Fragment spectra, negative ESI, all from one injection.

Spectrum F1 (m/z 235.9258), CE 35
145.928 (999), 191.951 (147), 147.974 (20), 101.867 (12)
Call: Reads as inorganic or metal-containing ion. Eluted at 7.2 min.

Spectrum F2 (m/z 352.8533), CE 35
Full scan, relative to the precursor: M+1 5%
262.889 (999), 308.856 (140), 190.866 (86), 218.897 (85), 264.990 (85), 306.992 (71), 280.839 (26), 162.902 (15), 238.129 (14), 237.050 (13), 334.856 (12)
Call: Reads as inorganic or metal-containing ion. Eluted at 7.2 min.

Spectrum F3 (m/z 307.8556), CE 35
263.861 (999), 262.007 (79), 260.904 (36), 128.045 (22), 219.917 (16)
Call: Tentative composition C7H4Br2NO3-. Some main peaks are unassigned, so the spectrum may be mixed. Eluted at 7.2 min.

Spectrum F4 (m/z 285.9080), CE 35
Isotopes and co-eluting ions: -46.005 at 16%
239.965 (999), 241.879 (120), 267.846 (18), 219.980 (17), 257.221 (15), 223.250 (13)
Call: Reads as inorganic or metal-containing ion. Eluted at 7.3 min.

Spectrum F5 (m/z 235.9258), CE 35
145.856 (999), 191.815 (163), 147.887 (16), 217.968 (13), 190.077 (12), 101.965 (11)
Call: Reads as inorganic or metal-containing ion. Eluted at 7.3 min.

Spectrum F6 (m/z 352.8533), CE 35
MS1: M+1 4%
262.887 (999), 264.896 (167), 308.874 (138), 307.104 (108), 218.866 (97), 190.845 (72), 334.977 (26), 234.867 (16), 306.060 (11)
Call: Reads as inorganic or metal-containing ion. Eluted at 7.3 min.

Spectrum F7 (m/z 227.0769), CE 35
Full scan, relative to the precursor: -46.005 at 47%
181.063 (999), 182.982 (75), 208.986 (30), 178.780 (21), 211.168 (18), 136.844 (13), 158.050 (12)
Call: Tentative composition C7H15O8-. This scan alone may not settle the call. Some main peaks are unassigned, so the spectrum may be mixed. Eluted at 7.4 min.

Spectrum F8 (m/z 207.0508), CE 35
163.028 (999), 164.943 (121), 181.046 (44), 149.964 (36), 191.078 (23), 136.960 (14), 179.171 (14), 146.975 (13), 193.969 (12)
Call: Tentative composition C7H11O7-. Some main peaks are unassigned, so the spectrum may be mixed. The spectrum may be mixed. Eluted at 7.4 min.

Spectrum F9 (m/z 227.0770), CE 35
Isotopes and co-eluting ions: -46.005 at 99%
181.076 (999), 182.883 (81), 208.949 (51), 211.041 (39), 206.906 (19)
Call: Tentative composition C7H15O8-. Some main peaks are unassigned, so the spectrum may be mixed. Eluted at 7.5 min.

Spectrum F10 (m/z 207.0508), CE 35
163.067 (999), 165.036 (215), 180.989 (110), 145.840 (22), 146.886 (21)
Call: Tentative composition C7H11O7-. This scan alone may not settle the call. Some main peaks are unassigned, so the spectrum may be mixed. The spectrum may be mixed. Eluted at 7.5 min.

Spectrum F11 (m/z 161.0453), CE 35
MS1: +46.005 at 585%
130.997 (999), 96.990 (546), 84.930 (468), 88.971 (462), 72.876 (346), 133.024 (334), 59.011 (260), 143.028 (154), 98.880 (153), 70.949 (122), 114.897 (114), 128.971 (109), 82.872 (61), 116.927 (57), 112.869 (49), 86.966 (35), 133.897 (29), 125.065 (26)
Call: Tentative composition C6H9O5-. Some main peaks are unassigned, so the spectrum may be mixed. Eluted at 7.5 min.

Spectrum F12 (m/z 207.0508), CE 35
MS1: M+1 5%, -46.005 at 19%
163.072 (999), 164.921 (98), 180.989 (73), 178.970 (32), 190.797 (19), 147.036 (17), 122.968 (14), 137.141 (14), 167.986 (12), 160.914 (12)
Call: Tentative composition C7H11O7-. Some main peaks are unassigned, so the spectrum may be mixed. Eluted at 7.5 min.

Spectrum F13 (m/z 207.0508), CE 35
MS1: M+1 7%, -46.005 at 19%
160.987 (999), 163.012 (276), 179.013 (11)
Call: Tentative composition C7H11O7-. This scan alone may not settle the call. Some main peaks are unassigned, so the spectrum may be mixed. Eluted at 7.6 min.

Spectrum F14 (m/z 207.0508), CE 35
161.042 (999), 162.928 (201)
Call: Tentative composition C7H11O7-. The spectrum may be mixed. Eluted at 7.6 min.

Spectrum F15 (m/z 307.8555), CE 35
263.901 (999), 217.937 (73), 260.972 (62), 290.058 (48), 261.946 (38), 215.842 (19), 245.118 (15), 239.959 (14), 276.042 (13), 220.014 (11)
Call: Reads as inorganic or metal-containing ion. Eluted at 7.7 min.

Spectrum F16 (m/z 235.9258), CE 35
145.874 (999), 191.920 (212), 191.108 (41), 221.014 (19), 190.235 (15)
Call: Reads as inorganic or metal-containing ion. Eluted at 7.7 min.

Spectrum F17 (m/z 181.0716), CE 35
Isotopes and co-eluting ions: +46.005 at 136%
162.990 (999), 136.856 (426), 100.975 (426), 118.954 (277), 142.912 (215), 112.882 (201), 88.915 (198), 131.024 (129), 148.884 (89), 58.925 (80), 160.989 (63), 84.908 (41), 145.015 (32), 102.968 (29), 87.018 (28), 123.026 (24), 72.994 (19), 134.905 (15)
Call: Tentative composition C6H13O6-. Some main peaks are unassigned, so the spectrum may be mixed. Eluted at 7.7 min.

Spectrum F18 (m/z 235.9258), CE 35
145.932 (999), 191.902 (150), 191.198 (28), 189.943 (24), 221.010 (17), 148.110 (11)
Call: Reads as inorganic or metal-containing ion. Eluted at 7.8 min.

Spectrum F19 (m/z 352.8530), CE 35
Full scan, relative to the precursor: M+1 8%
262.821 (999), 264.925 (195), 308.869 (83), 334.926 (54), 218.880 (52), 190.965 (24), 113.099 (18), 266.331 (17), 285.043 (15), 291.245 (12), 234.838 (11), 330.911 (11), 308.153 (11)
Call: Reads as inorganic or metal-containing ion. Eluted at 7.8 min.

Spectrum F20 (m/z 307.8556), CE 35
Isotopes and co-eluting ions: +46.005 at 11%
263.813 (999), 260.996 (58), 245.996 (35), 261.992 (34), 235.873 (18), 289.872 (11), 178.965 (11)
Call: Reads as inorganic or metal-containing ion. Eluted at 7.8 min.

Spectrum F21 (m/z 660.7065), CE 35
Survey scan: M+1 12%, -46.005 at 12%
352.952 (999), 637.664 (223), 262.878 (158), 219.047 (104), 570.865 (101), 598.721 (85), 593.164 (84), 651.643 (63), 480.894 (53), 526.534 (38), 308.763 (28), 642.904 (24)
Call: Reads as inorganic or metal-containing ion. Eluted at 7.8 min.

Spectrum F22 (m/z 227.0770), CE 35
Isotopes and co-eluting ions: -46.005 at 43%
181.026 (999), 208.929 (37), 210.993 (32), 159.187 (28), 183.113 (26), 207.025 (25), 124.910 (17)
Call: Tentative composition C7H15O8-. Another ion of the same compound would help confirm this. Some main peaks are unassigned, so the spectrum may be mixed. Eluted at 7.8 min.

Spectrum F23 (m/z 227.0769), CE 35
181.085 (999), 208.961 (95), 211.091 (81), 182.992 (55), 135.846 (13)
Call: Tentative composition C7H15O8-. Another ion of the same compound would help confirm this. Some main peaks are unassigned, so the spectrum may be mixed. The spectrum may be mixed. Eluted at 7.9 min.

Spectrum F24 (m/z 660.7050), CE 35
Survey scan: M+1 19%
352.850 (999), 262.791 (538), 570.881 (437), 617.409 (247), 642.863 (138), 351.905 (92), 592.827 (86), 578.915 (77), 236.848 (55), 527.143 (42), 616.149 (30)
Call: Reads as inorganic or metal-containing ion. Eluted at 7.9 min.

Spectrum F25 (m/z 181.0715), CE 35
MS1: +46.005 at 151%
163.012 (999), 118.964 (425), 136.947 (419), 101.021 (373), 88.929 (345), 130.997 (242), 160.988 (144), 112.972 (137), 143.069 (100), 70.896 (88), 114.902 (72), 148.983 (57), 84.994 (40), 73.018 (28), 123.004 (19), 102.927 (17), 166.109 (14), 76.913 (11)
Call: Ion C6H13O6-, likely [M-H]- of C6H14O6; structure open. Some main peaks are unassigned, so the spectrum may be mixed. Eluted at 7.9 min.

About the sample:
Listed for the study as a whole: Petroselinum crispum, blank sample
Instrument: LTQ-FT (Thermo Fisher Scientific)
This injection: tissue: root; treatment: cultivation shelf grown, 15N labeled; organism: Petroselinum crispum
Title: LC-MS analysis of parsley
Accession: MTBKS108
